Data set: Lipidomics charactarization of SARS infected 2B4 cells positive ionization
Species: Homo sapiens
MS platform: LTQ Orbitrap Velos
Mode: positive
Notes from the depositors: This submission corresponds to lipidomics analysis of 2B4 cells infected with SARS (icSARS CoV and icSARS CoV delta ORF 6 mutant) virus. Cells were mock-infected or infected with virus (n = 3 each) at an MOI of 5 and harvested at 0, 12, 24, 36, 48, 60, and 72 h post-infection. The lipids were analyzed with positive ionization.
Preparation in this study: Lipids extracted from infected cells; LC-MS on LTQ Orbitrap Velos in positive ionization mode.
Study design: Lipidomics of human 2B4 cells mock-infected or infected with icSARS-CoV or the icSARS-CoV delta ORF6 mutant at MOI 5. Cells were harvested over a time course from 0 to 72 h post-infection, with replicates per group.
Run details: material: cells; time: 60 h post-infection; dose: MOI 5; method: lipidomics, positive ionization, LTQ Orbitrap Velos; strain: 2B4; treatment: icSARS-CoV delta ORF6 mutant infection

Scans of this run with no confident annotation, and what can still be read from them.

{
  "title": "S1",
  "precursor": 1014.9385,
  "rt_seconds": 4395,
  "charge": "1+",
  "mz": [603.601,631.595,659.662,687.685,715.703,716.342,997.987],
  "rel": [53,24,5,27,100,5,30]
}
Ion formula probably C65H124NO6+.

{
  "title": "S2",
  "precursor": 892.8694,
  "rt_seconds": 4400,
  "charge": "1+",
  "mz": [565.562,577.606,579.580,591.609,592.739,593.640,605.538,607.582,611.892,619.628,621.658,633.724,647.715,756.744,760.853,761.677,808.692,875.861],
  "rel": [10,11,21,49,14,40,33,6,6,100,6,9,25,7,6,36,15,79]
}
Ion formula probably C57H114NO5+.
Fragment ions: 756.744 C47H98NO5+ | 633.724 C45H93+ | 591.609 C40H79O2+

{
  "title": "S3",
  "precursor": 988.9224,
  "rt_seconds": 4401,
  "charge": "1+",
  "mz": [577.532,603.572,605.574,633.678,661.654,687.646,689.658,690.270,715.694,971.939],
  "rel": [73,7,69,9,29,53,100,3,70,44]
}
Ion formula probably C63H122NO6+.

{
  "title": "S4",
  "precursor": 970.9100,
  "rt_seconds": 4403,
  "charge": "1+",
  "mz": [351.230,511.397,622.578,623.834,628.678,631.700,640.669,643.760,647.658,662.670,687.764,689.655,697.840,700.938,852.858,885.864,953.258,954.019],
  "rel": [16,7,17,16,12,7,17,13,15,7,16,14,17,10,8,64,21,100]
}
Ion formula probably C63H120NO5+. A better scan would help confirm this.

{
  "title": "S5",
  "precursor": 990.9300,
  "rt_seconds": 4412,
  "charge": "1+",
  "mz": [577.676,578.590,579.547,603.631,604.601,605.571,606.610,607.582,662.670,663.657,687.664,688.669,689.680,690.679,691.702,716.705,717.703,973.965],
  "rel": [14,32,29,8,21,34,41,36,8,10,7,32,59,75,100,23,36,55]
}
Ion formula probably C63H122NO6+. What was isolated is the M+2 isotope of that ion.

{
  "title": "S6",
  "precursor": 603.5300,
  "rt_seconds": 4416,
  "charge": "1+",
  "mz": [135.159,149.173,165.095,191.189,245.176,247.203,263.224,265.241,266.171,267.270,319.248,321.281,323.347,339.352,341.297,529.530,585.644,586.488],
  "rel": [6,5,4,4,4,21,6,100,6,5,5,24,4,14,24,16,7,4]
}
The ion is C39H71O4+. A better scan would help confirm this. Some main peaks are unassigned, so the spectrum may be mixed.

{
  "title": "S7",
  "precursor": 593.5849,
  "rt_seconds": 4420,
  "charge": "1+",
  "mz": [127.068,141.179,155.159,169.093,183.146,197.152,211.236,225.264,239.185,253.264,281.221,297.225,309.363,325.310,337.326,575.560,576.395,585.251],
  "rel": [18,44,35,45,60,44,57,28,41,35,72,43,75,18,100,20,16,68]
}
Ion formula probably C39H77O3+. A better scan would help confirm this. Some main peaks are unassigned, so the spectrum may be mixed.

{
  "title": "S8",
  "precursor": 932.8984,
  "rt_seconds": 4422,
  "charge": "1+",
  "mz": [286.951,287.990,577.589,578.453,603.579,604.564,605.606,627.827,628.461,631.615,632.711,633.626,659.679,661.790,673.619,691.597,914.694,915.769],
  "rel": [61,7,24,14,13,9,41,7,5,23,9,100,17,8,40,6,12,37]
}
Ion formula probably C60H118NO5+.

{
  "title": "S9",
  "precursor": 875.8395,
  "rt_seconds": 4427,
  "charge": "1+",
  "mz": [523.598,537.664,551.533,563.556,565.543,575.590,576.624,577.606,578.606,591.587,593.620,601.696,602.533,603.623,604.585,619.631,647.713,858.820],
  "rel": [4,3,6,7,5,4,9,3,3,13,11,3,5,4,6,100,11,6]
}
Ion formula probably C57H111O5+. A better scan would help confirm this. Some main peaks are unassigned, so the spectrum may be mixed.

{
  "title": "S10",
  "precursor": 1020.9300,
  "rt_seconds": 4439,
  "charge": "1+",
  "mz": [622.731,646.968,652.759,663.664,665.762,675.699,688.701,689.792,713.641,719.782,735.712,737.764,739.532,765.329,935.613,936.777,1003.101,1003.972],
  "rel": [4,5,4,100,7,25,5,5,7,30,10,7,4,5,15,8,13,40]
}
Ion formula probably C67H122NO5+. This ion alone may not settle the call.
Fragment ions: 713.641 C47H85O4+ | 689.792 C49H101+ | 675.699 C46H91O2+ | 663.664 C44H87O3+

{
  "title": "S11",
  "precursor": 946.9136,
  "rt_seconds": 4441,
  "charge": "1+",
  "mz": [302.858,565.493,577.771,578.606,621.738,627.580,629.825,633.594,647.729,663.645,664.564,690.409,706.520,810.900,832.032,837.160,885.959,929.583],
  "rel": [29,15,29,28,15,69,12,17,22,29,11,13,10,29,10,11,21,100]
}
Ion formula probably C61H120NO5+.

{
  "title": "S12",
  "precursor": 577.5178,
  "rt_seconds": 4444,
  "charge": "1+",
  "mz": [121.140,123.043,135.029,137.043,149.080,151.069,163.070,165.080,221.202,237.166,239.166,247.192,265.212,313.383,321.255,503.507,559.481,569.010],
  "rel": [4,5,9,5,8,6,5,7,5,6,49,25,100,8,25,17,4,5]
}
Ion formula probably C37H69O4+. A better scan would help confirm this.

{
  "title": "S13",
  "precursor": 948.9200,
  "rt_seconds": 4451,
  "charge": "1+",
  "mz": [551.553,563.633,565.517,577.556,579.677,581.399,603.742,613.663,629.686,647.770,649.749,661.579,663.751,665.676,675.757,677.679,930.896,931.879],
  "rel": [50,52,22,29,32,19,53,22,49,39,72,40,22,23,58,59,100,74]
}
Ion formula probably C61H120NO5+. What was isolated is the M+2 isotope of that ion.

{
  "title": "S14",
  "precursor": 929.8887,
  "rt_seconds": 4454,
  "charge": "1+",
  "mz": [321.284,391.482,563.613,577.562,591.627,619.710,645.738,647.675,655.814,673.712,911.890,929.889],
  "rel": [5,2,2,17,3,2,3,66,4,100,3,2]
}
Ion formula probably C61H117O5+. A better scan would help confirm this.

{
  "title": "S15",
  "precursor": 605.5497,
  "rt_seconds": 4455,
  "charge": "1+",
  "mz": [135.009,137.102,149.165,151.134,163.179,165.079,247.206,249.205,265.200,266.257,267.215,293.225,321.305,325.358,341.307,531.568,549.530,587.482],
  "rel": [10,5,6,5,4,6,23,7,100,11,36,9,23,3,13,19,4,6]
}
The ion is C39H73O4+. A better scan would help confirm this.

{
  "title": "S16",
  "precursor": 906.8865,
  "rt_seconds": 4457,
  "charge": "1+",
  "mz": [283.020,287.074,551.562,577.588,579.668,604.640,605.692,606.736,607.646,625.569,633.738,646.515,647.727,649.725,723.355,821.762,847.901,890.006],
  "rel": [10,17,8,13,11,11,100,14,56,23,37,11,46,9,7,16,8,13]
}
Ion formula probably C58H116NO5+. A better scan would help confirm this.

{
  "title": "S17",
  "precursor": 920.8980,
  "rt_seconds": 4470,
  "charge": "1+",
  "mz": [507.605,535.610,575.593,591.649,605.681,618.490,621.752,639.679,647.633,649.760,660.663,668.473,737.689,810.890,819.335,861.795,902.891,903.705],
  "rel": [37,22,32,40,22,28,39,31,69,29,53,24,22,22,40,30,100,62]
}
C59H118NO5+; most likely C59H117NO5 as [M+H]+. No structure assigned.

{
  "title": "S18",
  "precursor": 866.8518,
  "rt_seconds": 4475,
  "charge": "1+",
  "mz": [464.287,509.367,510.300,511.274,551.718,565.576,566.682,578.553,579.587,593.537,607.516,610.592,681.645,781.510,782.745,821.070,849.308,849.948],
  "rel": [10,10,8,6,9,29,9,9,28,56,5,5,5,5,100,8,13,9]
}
Ion formula probably C55H112NO5+. A better scan would help confirm this. Some main peaks are unassigned, so the spectrum may be mixed.

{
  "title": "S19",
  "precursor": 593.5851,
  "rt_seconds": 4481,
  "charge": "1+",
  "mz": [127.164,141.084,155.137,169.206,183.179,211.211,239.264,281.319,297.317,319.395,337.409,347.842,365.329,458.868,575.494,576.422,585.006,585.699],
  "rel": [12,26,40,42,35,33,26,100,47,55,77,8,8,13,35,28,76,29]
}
Ion formula probably C39H77O3+. Some main peaks are unassigned, so the spectrum may be mixed.

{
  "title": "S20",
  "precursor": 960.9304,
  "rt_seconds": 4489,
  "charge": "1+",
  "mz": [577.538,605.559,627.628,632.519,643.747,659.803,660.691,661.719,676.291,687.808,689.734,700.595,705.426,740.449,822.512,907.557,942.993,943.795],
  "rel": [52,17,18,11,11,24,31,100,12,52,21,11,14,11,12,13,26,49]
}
Ion formula probably C62H122NO5+.

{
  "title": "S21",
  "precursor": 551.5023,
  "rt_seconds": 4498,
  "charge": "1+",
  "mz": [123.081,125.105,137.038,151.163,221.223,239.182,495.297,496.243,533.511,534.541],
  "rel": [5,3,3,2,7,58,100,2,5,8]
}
The ion is C35H67O4+. A better scan would help confirm this.

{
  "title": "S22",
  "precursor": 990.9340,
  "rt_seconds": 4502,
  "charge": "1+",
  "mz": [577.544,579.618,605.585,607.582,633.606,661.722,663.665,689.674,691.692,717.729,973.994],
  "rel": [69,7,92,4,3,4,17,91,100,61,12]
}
The ion is C63H124NO6+. A better scan would help confirm this.
Fragment ions: 691.692 C46H91O3+ | 663.665 C44H87O3+ | 661.722 C46H93O+ | 605.585 C40H77O3+

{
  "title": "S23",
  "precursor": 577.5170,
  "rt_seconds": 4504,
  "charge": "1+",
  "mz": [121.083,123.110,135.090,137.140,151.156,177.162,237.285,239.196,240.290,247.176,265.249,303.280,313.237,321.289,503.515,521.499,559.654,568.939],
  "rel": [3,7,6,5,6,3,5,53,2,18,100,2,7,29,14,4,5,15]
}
Ion formula probably C37H69O4+. A better scan would help confirm this. Some main peaks are unassigned, so the spectrum may be mixed.

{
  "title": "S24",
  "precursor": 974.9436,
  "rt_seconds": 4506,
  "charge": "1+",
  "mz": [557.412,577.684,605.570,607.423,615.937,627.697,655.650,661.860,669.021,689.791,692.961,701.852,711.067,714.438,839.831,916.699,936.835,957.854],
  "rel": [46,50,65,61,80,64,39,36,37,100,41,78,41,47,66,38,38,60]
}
Ion formula probably C63H124NO5+. A better scan would help confirm this.

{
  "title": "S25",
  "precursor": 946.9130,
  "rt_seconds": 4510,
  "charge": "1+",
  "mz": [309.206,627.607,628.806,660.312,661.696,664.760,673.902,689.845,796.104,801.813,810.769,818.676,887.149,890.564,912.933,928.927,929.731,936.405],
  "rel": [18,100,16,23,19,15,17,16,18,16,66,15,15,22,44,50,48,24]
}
Ion formula probably C61H120NO5+. A better scan would help confirm this. Some main peaks are unassigned, so the spectrum may be mixed.
